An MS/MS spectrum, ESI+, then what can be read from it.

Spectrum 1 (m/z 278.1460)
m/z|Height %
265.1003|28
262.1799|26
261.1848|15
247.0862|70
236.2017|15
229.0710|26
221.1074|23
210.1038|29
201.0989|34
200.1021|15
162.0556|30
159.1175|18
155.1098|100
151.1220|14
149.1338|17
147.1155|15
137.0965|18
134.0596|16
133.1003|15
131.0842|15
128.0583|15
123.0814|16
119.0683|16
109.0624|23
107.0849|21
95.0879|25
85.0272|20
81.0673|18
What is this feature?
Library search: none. No confident formula. By mass alone: 137.0965 C9H13O+. Eluted at 3.4 min.

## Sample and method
Source: Homo sapiens
Mass spectrometer: maXis
Preparation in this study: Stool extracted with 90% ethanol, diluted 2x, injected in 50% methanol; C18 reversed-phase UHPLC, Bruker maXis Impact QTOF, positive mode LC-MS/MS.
Cesarean delivery: No
Extract: 90% ethanol
Treatment: antibiotic use: <1 month
Clinical group: rotavirus vaccine responder
Material: stool
Study: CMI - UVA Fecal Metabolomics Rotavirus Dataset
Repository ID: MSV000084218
